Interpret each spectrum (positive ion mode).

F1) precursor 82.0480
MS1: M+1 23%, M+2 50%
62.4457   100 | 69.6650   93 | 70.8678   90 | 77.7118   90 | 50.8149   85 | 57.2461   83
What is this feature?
The ion is C4H5N2+. What was isolated is the M+1 isotope of that ion. tR 32 s. CE 53.

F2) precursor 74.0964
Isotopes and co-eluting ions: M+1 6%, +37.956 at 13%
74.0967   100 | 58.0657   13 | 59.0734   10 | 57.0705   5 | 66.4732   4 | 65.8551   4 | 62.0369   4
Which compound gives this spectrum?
The ion is C4H12N+. Estimated probability 1.00. tR 29 s. CE 53.
Assigned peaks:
  57.0705 C4H9+ (loss of NH3)
  58.0657 C3H8N+ (loss of CH4)
  74.0967 C4H12N+ (precursor)
Ranked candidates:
  Tetramethylammonium, C[N+](C)(C)C as [M]+ 30%
  N,N-Dimethylethylamine, CCN(C)C as [M+H]+ 9%
  none of these 61%

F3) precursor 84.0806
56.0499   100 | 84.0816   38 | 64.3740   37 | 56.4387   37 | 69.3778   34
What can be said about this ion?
The ion is C5H10N+. A better scan would help confirm this. The spectrum may be mixed. tR 32 s. CE 53.

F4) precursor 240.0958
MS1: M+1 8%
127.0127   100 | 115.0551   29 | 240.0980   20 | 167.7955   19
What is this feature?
The ion is C13H17ClNO+. What was isolated is the M+2 isotope of that ion. tR 35 s. CE 53.

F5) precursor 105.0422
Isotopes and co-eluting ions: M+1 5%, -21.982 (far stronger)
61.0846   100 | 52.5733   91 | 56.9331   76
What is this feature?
Ion formula probably C4H6N2Na+. Another ion of the same compound would help confirm this. tR 32 s. CE 53.

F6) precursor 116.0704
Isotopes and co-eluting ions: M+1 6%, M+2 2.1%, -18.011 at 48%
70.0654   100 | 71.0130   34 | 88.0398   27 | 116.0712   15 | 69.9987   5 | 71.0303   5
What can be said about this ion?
Likely formula C5H9NO2 ([M+H]+, ion C5H10NO2+). Estimated probability 0.88. tR 25 s. CE 53.
Assigned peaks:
  70.0654 C4H8N+ (loss of CH2O2)
  71.0130 C3H3O2+ (loss of C2H7N)
  88.0398 C3H6NO2+ (loss of C2H4)
  116.0712 C5H10NO2+ (precursor)
Ranked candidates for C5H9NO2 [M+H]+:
  Proline, O=C(O)C1CCCN1 41%
  none of these 59%

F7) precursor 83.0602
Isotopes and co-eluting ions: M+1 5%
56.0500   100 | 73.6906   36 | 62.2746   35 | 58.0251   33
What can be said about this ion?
The ion is C4H7N2+. A better scan would help confirm this. Much of the strong signal is not assigned to this ion. tR 25 s. CE 53.

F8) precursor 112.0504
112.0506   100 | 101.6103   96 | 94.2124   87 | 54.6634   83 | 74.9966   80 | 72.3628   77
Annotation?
Ion formula probably C4H6N3O+. Another ion of the same compound would help confirm this. Much of the strong signal is not assigned to this ion. tR 22 s. CE 53.

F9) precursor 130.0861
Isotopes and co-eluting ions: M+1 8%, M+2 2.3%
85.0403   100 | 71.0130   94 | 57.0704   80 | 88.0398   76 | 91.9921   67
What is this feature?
The ion is C6H12NO2+. Estimated probability 0.99. tR 29 s. CE 53.
Assigned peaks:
  57.0704 C4H9+ (loss of C2H3NO2)
  71.0130 C3H3O2+ (loss of C3H9N)
  88.0398 C3H6NO2+ (loss of C3H6)

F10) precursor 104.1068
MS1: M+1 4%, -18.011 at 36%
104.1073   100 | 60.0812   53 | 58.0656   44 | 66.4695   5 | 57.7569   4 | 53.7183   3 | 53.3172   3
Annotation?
Tentatively Choline, C[N+](C)(C)CCO or a related isomer (C5H14NO, [M]+). Estimated probability 0.62. tR 28 s. CE 53.
Assigned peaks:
  58.0656 C3H8N+ (loss of C2H6O)
  60.0812 C3H10N+ (loss of C2H4O)
  104.1073 C5H14NO+ (precursor)
Ranked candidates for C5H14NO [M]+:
  Choline, C[N+](C)(C)CCO 46%
  none of these 54%

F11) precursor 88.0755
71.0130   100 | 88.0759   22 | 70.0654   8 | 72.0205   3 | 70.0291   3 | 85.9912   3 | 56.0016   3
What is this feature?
The ion is C4H10NO+. A better scan would help confirm this. Much of the strong signal is not assigned to this ion. The spectrum may be mixed. tR 33 s. CE 53.

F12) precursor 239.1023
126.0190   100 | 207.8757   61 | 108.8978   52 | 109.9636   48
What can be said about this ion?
Likely formula C11H14N2O4 ([M+H]+, ion C11H15N2O4+). Much of the strong signal is not assigned to this ion. tR 21 s. CE 53.

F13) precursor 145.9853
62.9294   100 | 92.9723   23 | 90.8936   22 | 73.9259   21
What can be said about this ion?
Likely inorganic or metal-containing ion. Estimated probability 0.65. tR 21 s. CE 53.

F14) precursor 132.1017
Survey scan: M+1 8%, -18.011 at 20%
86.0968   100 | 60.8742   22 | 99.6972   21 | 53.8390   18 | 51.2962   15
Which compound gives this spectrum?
Likely formula C6H13NO2 ([M+H]+, ion C6H14NO2+). A better scan would help confirm this. Estimated probability 0.76. tR 25 s. CE 53.
Assigned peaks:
  86.0968 C5H12N+ (loss of CH2O2)
Ranked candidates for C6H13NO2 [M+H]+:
  Isoleucine, CCC(C)C(N)C(=O)O 25%
  Leucine, CC(C)CC(N)C(=O)O 4%
  none of these 71%

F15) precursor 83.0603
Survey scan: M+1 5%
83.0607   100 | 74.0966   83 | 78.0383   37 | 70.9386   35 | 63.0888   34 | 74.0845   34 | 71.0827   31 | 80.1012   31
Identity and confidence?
Ion formula probably C4H7N2+. Much of the strong signal is not assigned to this ion. tR 25 s. CE 53.

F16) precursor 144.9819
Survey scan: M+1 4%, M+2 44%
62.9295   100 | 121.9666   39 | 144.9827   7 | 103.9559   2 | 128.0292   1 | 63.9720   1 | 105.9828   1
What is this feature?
Likely inorganic or metal-containing ion. Estimated probability 0.80. tR 25 s. CE 53.

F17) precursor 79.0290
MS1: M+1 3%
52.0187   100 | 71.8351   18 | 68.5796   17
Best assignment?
Likely formula C4H2N2 ([M+H]+, ion C4H3N2+). A better scan would help confirm this. Estimated probability 0.78. tR 32 s. CE 53.
Assigned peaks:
  52.0187 C3H2N+ (loss of HCN)

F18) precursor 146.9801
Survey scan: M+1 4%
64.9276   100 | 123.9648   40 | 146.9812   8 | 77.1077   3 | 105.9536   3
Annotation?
Likely inorganic or metal-containing ion. Estimated probability 0.80. tR 25 s. CE 53.

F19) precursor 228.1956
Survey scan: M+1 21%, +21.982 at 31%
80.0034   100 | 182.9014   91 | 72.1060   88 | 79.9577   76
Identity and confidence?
The ion is C13H26NO2+. Much of the strong signal is not assigned to this ion. tR 18 s. CE 53.

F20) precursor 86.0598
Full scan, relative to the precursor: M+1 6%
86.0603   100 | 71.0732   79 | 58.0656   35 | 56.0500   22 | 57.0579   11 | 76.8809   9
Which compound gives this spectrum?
Likely formula C4H7NO ([M+H]+, ion C4H8NO+). tR 32 s. CE 53.

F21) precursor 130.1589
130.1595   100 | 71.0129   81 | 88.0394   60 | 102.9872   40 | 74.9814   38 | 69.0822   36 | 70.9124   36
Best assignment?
Ion formula probably C8H20N+. Much of the strong signal is not assigned to this ion. The spectrum may be mixed. tR 32 s. CE 53.

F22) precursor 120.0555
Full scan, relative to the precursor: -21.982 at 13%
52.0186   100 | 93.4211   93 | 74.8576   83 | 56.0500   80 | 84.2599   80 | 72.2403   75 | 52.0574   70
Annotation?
The ion is C6H6N3+. Much of the strong signal is not assigned to this ion. tR 18 s. CE 53.

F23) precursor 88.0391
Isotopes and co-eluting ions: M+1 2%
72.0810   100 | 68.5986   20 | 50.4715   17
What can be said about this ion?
Ion formula probably C3H6NO2+. A better scan would help confirm this. Much of the strong signal is not assigned to this ion. tR 28 s. CE 53.

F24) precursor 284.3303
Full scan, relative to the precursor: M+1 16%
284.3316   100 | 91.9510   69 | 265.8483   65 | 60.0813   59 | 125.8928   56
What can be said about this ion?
Ion formula probably C19H42N+. Much of the strong signal is not assigned to this ion. tR 18 s. CE 53.

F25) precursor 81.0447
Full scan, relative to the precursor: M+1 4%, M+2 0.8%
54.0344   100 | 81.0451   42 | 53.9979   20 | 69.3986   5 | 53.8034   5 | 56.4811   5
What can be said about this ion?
Likely formula C4H4N2 ([M+H]+, ion C4H5N2+). Estimated probability 0.88. tR 25 s. CE 53.
Assigned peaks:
  54.0344 C3H4N+ (loss of HCN)
  81.0451 C4H5N2+ (precursor)
Ranked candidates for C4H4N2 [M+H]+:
  Pyrimidine, c1cncnc1 29%
  Pyridazine, c1ccnnc1 7%
  Pyrazine, c1cnccn1 7%
  none of these 57%

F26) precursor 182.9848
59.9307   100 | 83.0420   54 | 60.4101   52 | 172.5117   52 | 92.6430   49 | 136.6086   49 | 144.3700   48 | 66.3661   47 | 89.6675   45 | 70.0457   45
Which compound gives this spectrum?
Likely inorganic or metal-containing ion. A better scan would help confirm this. Estimated probability 0.78. tR 22 s. CE 53.

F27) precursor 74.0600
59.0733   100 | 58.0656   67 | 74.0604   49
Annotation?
The ion is C3H8NO+. The spectrum may be mixed. tR 21 s. CE 53.

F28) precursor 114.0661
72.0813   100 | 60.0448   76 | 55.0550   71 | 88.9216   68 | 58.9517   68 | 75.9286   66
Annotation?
Ion formula probably C4H8N3O+. Much of the strong signal is not assigned to this ion. The spectrum may be mixed. tR 21 s. CE 53.

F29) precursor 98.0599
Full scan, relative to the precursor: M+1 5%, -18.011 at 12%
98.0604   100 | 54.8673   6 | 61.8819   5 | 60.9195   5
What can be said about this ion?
The ion is C5H8NO+. A better scan would help confirm this. tR 32 s. CE 53.

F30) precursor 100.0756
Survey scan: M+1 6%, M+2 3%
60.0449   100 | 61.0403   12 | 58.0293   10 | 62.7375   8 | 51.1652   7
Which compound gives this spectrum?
The ion is C5H10NO+. Estimated probability 1.00. tR 36 s. CE 53.
Assigned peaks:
  58.0293 C2H4NO+ (loss of C3H6)
  60.0449 C2H6NO+ (loss of C3H4)

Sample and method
Sample origin: Rattus norvegicus
MS platform: Thermo Q Exactive Orbitrap
Study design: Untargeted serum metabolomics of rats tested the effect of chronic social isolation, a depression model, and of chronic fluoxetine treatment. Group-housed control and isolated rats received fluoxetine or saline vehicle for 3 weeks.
Sample: time: 3 weeks treatment; health: control (group housed); material: serum; treatment: fluoxetine; dose: 15 mg/kg/day
Dataset: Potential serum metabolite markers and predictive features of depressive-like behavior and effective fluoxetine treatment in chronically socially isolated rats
